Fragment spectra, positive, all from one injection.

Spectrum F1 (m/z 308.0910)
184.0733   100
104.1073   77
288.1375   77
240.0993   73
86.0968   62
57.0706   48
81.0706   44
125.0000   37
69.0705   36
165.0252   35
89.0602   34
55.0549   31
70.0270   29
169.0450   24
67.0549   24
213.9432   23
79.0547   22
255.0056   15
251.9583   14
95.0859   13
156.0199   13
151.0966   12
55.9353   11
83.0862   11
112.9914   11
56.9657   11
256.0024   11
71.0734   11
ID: Low-mass fragments fit 104.1073 C5H14NO+, 95.0859 C7H11+, 89.0602 C4H9O2+, 86.0968 C5H12N+, 83.0862 C6H11+, 81.0706 C6H9+, 79.0547 C6H7+, 69.0705 C5H9+, 67.0549 C5H7+, 57.0706 C4H9+, 55.0549 C4H7+. Commonly read as 104.1073 (choline), 89.0602 (polyethylene glycol unit), though other structures fit. Eluted at 6.7 min.

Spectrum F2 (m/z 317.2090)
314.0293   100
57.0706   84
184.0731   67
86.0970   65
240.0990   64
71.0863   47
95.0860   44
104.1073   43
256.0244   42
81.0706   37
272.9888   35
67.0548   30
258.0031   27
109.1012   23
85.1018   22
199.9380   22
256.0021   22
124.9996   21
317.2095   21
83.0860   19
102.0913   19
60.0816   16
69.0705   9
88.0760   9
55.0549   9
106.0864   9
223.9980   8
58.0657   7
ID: Low-mass fragments fit 109.1012 C8H13+, 106.0864 C4H12NO2+, 104.1073 C5H14NO+, 95.0860 C7H11+, 88.0760 C4H10NO+, 86.0970 C5H12N+, 85.1018 C6H13+, 83.0860 C6H11+, 81.0706 C6H9+, 71.0863 C5H11+, 69.0705 C5H9+, 67.0548 C5H7+, 60.0816 C3H10N+, 58.0657 C3H8N+, 57.0706 C4H9+, 55.0549 C4H7+. Commonly read as 104.1073 (choline), though other structures fit. Eluted at 6.7 min.

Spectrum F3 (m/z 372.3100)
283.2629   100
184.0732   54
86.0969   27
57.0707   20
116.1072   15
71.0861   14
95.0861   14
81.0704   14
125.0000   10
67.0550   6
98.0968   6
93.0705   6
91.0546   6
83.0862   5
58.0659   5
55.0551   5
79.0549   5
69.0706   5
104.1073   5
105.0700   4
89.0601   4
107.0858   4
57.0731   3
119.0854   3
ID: Low-mass fragments fit 98.0968 C6H12N+, 95.0861 C7H11+, 93.0705 C7H9+, 91.0546 C7H7+, 86.0969 C5H12N+, 83.0862 C6H11+, 81.0704 C6H9+, 79.0549 C6H7+, 71.0861 C5H11+, 69.0706 C5H9+, 67.0550 C5H7+, 58.0659 C3H8N+, 57.0707 C4H9+, 55.0551 C4H7+. Eluted at 6.7 min.

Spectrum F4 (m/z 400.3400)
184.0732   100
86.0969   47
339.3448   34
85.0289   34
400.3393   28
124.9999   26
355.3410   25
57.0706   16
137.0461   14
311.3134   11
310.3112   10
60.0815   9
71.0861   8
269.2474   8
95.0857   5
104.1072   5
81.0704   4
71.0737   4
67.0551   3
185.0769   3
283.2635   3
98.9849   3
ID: Low-mass fragments fit 86.0969 C5H12N+, 85.0289 C4H5O2+, 71.0861 C5H11+, 60.0815 C3H10N+, 57.0706 C4H9+. Commonly read as 85.0289 (the acylcarnitine marker), though other structures fit. Eluted at 6.8 min.

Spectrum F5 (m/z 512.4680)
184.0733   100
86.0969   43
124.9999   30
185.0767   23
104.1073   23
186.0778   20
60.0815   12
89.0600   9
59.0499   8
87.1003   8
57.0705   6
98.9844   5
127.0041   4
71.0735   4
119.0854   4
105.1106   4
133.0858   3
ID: Low-mass fragments fit 104.1073 C5H14NO+, 89.0600 C4H9O2+, 86.0969 C5H12N+, 60.0815 C3H10N+, 59.0499 C3H7O+, 57.0705 C4H9+. Commonly read as 104.1073 (choline), though other structures fit. Eluted at 6.8 min.

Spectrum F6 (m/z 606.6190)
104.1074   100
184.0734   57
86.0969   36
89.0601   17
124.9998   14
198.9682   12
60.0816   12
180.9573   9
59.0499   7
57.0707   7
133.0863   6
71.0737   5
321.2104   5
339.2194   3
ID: Low-mass fragments fit 104.1074 C5H14NO+, 89.0601 C4H9O2+, 86.0969 C5H12N+, 60.0816 C3H10N+, 59.0499 C3H7O+, 57.0707 C4H9+. Commonly read as 104.1074 (choline), 89.0601 (polyethylene glycol unit), though other structures fit. Eluted at 6.8 min.

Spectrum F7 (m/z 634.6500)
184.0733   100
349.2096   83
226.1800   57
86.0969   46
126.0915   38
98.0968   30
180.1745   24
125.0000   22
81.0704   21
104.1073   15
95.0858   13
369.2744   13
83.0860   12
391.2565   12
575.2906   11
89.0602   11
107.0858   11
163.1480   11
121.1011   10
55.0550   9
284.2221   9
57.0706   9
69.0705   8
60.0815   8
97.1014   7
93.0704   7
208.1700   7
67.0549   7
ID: Low-mass fragments fit 107.0858 C8H11+, 104.1073 C5H14NO+, 98.0968 C6H12N+, 97.1014 C7H13+, 95.0858 C7H11+, 93.0704 C7H9+, 89.0602 C4H9O2+, 86.0969 C5H12N+, 83.0860 C6H11+, 81.0704 C6H9+, 69.0705 C5H9+, 67.0549 C5H7+, 60.0815 C3H10N+, 57.0706 C4H9+, 55.0550 C4H7+. Eluted at 6.8 min.

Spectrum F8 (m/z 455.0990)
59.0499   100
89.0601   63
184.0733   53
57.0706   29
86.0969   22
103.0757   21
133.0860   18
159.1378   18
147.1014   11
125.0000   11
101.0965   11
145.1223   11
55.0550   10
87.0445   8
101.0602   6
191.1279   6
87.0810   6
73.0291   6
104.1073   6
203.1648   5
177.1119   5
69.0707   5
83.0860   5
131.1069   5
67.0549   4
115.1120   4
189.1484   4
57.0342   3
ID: Low-mass fragments fit 104.1073 C5H14NO+, 89.0601 C4H9O2+, 87.0445 C4H7O2+, 86.0969 C5H12N+, 73.0291 C3H5O2+, 69.0707 C5H9+, 59.0499 C3H7O+, 57.0706 C4H9+, 55.0550 C4H7+. Commonly read as 89.0601 (polyethylene glycol unit), though other structures fit. Eluted at 6.8 min.

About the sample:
Species: Papio
MS platform: Q Exactive
Preparation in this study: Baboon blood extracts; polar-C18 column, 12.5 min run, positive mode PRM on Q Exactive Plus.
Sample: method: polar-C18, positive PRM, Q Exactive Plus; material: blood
Title: Massive UTEP BB Pos PRM 04192019
